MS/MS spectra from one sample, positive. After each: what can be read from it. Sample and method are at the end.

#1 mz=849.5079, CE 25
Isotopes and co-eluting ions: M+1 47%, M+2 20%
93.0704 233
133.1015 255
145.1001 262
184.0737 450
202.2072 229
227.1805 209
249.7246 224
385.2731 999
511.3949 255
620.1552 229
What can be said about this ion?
Low-mass fragments fit 133.1015 C10H13+, 93.0704 C7H9+. No confident formula. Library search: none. Observed at 322 s.

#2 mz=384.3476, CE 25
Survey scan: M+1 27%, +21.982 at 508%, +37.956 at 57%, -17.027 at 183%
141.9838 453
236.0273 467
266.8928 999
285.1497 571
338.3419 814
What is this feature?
Ion formula probably C23H46NO3+. Observed at 322 s.

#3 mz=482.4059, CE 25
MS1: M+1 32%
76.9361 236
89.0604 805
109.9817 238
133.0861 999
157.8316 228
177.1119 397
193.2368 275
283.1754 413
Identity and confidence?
Ion C25H56NO7+, likely [M+NH4]+ of C25H52O7; structure open. Likely class: Organooxygen compounds. This scan alone may not settle the call. Observed at 323 s.
Structure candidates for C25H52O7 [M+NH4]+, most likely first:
CCCCCCCCCCCCCOCCOCCOCCOCCOCCOCCO: 30%
CCCCCCCCCCCC(C)OCCOCCOCCOCCOCCOCCO (in silico): 4%
CC(C)CCCCCCCCCCOCCOCCOCCOCCOCCOCCO: 3%
none of these: 63%

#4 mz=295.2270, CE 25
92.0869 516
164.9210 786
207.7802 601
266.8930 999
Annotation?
Ion formula probably C18H31O3+. This scan alone may not settle the call. Much of the strong signal is not assigned to this ion. The spectrum may be mixed. Observed at 324 s.

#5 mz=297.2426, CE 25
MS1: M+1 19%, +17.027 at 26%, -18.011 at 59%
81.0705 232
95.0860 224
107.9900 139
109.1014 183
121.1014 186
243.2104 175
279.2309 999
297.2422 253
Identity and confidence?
The ion is C18H33O3+. Observed at 325 s.

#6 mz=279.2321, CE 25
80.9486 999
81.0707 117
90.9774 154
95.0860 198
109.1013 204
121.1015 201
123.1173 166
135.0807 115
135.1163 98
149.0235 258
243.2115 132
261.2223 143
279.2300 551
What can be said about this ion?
Low-mass fragments fit 135.0807 C9H11O+, 123.1173 C9H15+, 121.1015 C9H13+, 109.1013 C8H13+, 95.0860 C7H11+, 81.0707 C6H9+. No confident formula. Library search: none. The spectrum may be mixed. Observed at 325 s.

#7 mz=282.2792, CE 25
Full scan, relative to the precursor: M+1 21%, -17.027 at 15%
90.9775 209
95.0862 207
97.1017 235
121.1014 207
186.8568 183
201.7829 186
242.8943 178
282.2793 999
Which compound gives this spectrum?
The ion is C18H36NO+. Observed at 326 s.

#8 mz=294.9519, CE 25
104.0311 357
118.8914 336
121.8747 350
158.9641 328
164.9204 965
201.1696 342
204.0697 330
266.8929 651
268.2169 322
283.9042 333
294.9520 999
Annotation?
Likely inorganic or metal-containing ion. The spectrum may be mixed. Observed at 327 s.

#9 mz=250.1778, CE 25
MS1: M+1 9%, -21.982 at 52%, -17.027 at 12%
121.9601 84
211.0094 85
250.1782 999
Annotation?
The ion is C13H25NNaO2+. This ion alone may not settle the call. Observed at 327 s.

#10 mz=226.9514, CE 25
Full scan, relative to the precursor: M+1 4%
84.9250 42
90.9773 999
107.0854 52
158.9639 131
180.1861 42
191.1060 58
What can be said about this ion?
Reads as salt cluster ion (C3HO4F3Na3+). Observed at 329 s.

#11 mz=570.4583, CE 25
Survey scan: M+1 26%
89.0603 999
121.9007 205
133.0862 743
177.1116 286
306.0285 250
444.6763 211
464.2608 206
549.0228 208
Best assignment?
Ion C29H64NO9+, likely [M+NH4]+ of C29H60O9; structure open. This scan alone may not settle the call. Observed at 329 s.
Structure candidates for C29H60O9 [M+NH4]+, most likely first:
CCCCCCCCCCCCCOCCOCCOCCOCCOCCOCCOCCOCCO: 30%
CCCCCCCCCCCC(C)OCCOCCOCCOCCOCCOCCOCCOCCO: 4%
CC(C)CCCCCCCCCCOCCOCCOCCOCCOCCOCCOCCOCCO: 3%
none of these: 63%
Assigned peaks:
89.0603 C4H9O2+
133.0862 C6H13O3+

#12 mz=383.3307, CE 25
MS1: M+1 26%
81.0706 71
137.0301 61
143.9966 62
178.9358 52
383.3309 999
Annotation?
Ion formula probably C27H43O+. Observed at 330 s.

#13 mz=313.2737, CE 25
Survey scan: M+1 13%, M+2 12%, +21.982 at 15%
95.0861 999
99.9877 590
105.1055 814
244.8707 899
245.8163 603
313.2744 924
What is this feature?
Ion formula probably C19H37O3+. Much of the strong signal is not assigned to this ion. Observed at 330 s.

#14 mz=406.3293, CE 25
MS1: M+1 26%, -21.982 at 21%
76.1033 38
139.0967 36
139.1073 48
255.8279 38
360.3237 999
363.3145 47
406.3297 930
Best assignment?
Ion formula probably C23H45NNaO3+. This scan alone may not settle the call. Observed at 331 s.

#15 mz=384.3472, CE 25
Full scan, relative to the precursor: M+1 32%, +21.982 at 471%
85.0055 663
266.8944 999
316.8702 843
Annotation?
Ion formula probably C23H46NO3+. Observed at 332 s.

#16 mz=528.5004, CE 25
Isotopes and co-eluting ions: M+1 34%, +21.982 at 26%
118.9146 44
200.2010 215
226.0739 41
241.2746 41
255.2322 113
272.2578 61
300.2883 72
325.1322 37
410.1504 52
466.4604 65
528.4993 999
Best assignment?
Ion formula probably C32H66NO4+. This scan alone may not settle the call. Observed at 332 s.

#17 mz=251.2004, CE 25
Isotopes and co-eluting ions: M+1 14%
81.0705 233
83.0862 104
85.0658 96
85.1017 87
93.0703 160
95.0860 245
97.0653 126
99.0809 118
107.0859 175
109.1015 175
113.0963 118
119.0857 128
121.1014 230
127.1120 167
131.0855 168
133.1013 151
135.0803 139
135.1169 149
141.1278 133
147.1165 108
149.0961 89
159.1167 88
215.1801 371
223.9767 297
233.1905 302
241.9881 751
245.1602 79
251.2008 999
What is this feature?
The ion is C16H27O2+. Observed at 333 s.
Assigned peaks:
81.0705 C6H9+
83.0862 C6H11+
85.0658 C5H9O+
85.1017 C6H13+
93.0703 C7H9+
95.0860 C7H11+
97.0653 C6H9O+
99.0809 C6H11O+
107.0859 C8H11+
109.1015 C8H13+
113.0963 C7H13O+
119.0857 C9H11+
121.1014 C9H13+
127.1120 C8H15O+
131.0855 C10H11+
133.1013 C10H13+
135.0803 C9H11O+
135.1169 C10H15+
141.1278 C9H17O+
149.0961 C10H13O+
215.1801 C16H23+ (loss of 2 H2O)
233.1905 C16H25O+ (loss of H2O)
251.2008 C16H27O2+ (precursor)

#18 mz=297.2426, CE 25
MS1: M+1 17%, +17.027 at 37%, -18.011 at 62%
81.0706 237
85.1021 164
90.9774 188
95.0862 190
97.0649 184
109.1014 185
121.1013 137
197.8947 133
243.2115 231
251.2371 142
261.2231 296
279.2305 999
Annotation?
The ion is C18H33O3+. Observed at 333 s.
Assigned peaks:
81.0706 C6H9+
85.1021 C6H13+
95.0862 C7H11+
97.0649 C6H9O+
109.1014 C8H13+
121.1013 C9H13+
243.2115 C18H27+ (loss of 3 H2O)
261.2231 C18H29O+ (loss of 2 H2O)

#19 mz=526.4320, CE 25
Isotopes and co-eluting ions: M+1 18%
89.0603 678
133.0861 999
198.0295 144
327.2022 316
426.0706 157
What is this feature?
Ion C27H60NO8+, likely [M+NH4]+ of C27H56O8; structure open. Observed at 335 s.
Structure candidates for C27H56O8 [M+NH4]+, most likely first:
CCCCCCCCCCCCCOCCOCCOCCOCCOCCOCCOCCO: 12%
none of these: 88%
Assigned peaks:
327.2022 C14H31O8+

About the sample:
Species: Homo sapiens
Mass spectrometer: Thermo Q Exactive Orbitrap
Sample: material: renal cancer cells; method: positive ion mode; strain: RCC4; medium: DMEM with 10% fetal bovine serum; genotype: STBD1 knockdown (shSTBD1); extract: methanol-chloroform lipid extraction
Project: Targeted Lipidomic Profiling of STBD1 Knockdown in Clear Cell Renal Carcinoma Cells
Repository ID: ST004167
